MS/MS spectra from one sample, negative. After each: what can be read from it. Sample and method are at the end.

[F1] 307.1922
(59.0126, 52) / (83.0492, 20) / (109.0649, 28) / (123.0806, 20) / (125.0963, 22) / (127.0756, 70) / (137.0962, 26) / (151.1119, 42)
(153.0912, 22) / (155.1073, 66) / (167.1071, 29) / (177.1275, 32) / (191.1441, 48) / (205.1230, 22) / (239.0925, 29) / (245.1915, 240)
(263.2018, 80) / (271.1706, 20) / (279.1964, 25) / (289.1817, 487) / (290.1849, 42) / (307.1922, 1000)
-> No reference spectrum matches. Candidate ion formulas, none certain: C18H27O4- (score 0.92, explains 43%). If C18H27O4-: main product ions: 289.1817 C18H25O3-, 279.1964 C17H27O3-, 271.1706 C18H23O2-, 263.2018 C17H27O2-, 245.1915 C17H25O-, 205.1230 C13H17O2-, 191.1441 C13H19O-, 155.1073 C9H15O2-. Precursor loses H2O to 289.1817, CO2 to 263.2018. CE 27.5.

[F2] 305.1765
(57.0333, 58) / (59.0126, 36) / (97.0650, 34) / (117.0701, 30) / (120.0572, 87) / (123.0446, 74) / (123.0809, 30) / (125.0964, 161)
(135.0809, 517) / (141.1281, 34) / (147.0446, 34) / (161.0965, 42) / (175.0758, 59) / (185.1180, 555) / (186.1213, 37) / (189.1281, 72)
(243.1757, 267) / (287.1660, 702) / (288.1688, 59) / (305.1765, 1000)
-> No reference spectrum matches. No confident formula. Precursor loses H2O to 287.1660. Fragments with one fitting formula: 120.0572 C6H6N3-. CE 27.5.

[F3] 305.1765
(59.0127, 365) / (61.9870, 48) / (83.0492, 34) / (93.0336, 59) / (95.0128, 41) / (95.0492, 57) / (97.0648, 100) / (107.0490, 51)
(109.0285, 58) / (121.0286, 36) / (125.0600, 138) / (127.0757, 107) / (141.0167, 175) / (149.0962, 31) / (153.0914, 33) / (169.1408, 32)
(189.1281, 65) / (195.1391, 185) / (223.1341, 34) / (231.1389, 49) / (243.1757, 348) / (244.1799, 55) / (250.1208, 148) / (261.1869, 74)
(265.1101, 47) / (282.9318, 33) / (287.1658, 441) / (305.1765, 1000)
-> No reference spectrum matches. No confident formula. Precursor loses H2O to 287.1658, CO2 to 261.1869. CE 27.5.

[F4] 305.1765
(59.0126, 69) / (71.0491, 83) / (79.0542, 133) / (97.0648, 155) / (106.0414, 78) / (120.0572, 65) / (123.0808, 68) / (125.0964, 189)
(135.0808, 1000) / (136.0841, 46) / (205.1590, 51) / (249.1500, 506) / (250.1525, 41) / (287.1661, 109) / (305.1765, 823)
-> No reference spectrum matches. No confident formula. Precursor loses H2O to 287.1661. Fragments with one fitting formula: 120.0572 C6H6N3-, 106.0414 C5H4N3-. CE 27.5.

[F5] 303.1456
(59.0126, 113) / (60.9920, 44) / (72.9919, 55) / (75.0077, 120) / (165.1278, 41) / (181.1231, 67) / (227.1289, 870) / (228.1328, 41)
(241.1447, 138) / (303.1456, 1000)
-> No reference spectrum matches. Candidate ion formulas, none certain: C14H23O7- (score 0.71, explains 32%); C15H19N4O3- (score 0.10, explains 83%). If right, neutral C14H24O7, [M-H]-. If C14H23O7-: peaks explained: 241.1447 C13H21O4-, 227.1289 C12H19O4-, 181.1231 C11H17O2-. CE 27.5.

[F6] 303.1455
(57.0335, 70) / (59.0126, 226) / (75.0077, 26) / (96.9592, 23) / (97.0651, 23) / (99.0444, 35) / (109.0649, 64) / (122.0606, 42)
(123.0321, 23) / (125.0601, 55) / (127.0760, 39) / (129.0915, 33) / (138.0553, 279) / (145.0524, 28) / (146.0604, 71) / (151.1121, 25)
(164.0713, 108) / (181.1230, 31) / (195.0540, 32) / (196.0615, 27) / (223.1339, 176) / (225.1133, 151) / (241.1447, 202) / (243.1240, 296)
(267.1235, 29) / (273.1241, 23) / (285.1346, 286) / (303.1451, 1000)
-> Ion formula probably C14H23O7-. CE 27.5.
Fragment ions: 303.1451 = precursor; 285.1346 = C14H21O6- (loss of H2O); 267.1235 = C14H19O5- (loss of 2 H2O); 243.1240 = C12H19O5- (loss of C2H4O2); 241.1447 = C13H21O4- (loss of CH2O3); 225.1133 = C12H17O4- (loss of C2H6O3); 223.1339 = C13H19O3- (loss of CH4O4); 181.1230 = C11H17O2-; 129.0915 = C7H13O2-; 127.0760 = C7H11O2-; 125.0601 = C7H9O2-; 99.0444 = C5H7O2-

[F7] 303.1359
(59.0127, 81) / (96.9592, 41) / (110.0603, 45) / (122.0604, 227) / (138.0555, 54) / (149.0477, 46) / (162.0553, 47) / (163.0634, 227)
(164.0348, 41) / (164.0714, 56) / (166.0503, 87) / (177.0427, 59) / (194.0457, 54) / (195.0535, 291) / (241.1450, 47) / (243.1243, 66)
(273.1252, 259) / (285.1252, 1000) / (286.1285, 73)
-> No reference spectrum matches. Candidate ion formulas, none certain: C16H19N2O4- (score 0.74, explains 38%). If right, neutral C16H20N2O4, [M-H]-. If C16H19N2O4-: fragments: 285.1252 C16H17N2O3-, 273.1252 C15H17N2O3-, 194.0457 C9H8NO4-, 164.0714 C9H10NO2-, 164.0348 C8H6NO3-, 138.0555 C7H8NO2-, 122.0604 C7H8NO-. Precursor loses H2O to 285.1252, CH2O to 273.1252. CE 27.5.

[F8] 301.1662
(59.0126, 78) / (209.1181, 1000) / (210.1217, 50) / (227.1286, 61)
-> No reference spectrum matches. Candidate ion formulas, none certain: C15H25O6- (score 0.78, explains 49%). If right, neutral C15H26O6, [M-H]-. If C15H25O6-: peaks explained: 227.1286 C12H19O4-, 209.1181 C12H17O3-. CE 27.5.

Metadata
Species named by the depositors: Causonis japonica
Mass spectrometer: Q Exactive
Project: Reference metabolome of Causonis japonica, several tissues, redundant spectra removed
